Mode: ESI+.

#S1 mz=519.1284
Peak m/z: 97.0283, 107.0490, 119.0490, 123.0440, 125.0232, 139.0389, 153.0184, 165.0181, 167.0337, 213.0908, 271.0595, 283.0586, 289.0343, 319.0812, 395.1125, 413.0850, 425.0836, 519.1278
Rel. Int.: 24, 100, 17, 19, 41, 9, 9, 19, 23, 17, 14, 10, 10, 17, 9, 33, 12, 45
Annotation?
Candidate ion formulas, none certain: C28H23O10+ (96% of fragment height). Assuming C28H23O10+: assigned ions: 413.0850 C21H17O9+, 395.1125 C22H19O7+, 319.0812 C16H15O7+, 289.0343 C14H9O7+, 283.0586 C16H11O5+, 271.0595 C15H11O5+, 213.0908 C14H13O2+, 167.0337 C8H7O4+, 165.0181 C8H5O4+, 153.0184 C7H5O4+, 139.0389 C7H7O3+, 125.0232 C6H5O3+, 123.0440 C7H7O2+, 119.0490 C8H7O+, 107.0490 C7H7O+, 97.0283 C5H5O2+. tR 5.3 min.

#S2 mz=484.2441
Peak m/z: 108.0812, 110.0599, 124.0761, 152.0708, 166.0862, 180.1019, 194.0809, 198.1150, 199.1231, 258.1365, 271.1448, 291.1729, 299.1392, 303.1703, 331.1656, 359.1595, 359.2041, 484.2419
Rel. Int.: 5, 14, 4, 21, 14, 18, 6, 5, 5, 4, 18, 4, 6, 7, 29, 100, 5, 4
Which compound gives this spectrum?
Ion C26H34N3O6+, likely [M+H]+ of C26H33N3O6; structure open. Likely class: Tetrapyrroles and derivatives. (p = 0.88). tR 5.3 min.
Fragment ions: 108.0812 = C7H10N+; 110.0599 = C6H8NO+; 152.0708 = C8H10NO2+; 166.0862 = C9H12NO2+; 180.1019 = C10H14NO2+; 194.0809 = C10H12NO3+; 199.1231 = C13H15N2+; 271.1448 = C16H19N2O2+; 299.1392 = C17H19N2O3+; 303.1703 = C17H23N2O3+; 331.1656 = C18H23N2O4+; 359.1595 = C19H23N2O5+; 484.2419 = precursor

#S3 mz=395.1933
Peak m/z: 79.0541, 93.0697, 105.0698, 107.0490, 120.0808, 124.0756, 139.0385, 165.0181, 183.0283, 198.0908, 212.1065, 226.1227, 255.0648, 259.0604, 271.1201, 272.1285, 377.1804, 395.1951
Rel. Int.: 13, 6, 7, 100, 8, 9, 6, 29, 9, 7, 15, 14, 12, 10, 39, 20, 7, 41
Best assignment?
Low-mass fragments fit 124.0756 C7H10NO+, 120.0808 C8H10N+, 107.0490 C7H7O+, 105.0698 C8H9+, 93.0697 C7H9+, 79.0541 C6H7+. Candidate ion formulas, none certain: C18H27N4O6+ (92% of fragment height). tR 5.3 min.

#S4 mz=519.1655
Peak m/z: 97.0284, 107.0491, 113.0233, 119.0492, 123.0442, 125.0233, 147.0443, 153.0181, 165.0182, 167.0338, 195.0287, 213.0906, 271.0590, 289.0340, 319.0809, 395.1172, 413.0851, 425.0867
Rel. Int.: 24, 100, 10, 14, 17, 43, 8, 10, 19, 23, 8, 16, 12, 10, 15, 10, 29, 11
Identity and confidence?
Ion C29H27O9+, likely [M+H]+ of C29H26O9; structure open. This scan alone may not settle the call. (p = 0.74). tR 5.3 min.
Fragment ions: 97.0284 = C5H5O2+; 107.0491 = C7H7O+; 113.0233 = C5H5O3+; 119.0492 = C8H7O+; 123.0442 = C7H7O2+; 125.0233 = C6H5O3+; 147.0443 = C9H7O2+; 153.0181 = C7H5O4+; 165.0182 = C8H5O4+; 167.0338 = C8H7O4+; 195.0287 = C9H7O5+; 213.0906 = C14H13O2+; 271.0590 = C15H11O5+; 289.0340 = C14H9O7+; 319.0809 = C16H15O7+; 413.0851 = C21H17O9+; 425.0867 = C22H17O9+

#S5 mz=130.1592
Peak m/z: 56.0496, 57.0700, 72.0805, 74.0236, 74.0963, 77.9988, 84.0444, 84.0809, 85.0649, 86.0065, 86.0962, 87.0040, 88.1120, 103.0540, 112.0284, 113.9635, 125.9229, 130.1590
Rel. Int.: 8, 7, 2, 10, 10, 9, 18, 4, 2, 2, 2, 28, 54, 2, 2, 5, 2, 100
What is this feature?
The ion is C8H20N+. tR 5.4 min.

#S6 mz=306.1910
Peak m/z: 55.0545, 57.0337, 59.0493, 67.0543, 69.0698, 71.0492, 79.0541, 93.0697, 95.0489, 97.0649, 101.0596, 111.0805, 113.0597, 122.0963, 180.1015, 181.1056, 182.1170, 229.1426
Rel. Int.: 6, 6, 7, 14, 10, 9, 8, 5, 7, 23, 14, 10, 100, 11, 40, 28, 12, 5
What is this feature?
Best ion formula, uncertain: C14H28NO6+. (p = 0.59). tR 5.4 min.
Fragment ions: 55.0545 = C4H7+; 57.0337 = C3H5O+; 59.0493 = C3H7O+; 67.0543 = C5H7+; 69.0698 = C5H9+; 71.0492 = C4H7O+; 79.0541 = C6H7+; 93.0697 = C7H9+; 95.0489 = C6H7O+; 97.0649 = C6H9O+; 101.0596 = C5H9O2+; 111.0805 = C7H11O+; 113.0597 = C6H9O2+; 229.1426 = C12H21O4+

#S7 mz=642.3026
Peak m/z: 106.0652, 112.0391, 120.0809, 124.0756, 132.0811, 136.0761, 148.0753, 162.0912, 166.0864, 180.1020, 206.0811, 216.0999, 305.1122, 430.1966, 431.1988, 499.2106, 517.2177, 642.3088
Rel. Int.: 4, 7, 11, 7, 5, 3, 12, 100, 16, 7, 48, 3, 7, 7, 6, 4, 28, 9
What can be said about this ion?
Low-mass fragments fit 124.0756 C7H10NO+, 120.0809 C8H10N+, 112.0391 C5H6NO2+. tR 5.4 min.

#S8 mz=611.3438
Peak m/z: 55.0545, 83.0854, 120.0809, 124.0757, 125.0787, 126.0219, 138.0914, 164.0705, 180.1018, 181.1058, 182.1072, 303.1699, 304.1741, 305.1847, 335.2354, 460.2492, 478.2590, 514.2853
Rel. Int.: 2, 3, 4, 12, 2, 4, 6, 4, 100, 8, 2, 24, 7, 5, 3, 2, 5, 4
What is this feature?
Ion C33H47N4O7+, likely [M+H]+ of C33H46N4O7; structure open. (p = 0.82). tR 5.4 min.
Fragment ions: 120.0809 = C8H10N+; 124.0757 = C7H10NO+; 138.0914 = C8H12NO+; 164.0705 = C9H10NO2+; 180.1018 = C10H14NO2+; 303.1699 = C17H23N2O3+; 305.1847 = C17H25N2O3+; 478.2590 = C29H36NO5+

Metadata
Sample origin: Mus musculus
Instrument: Q Exactive
Study: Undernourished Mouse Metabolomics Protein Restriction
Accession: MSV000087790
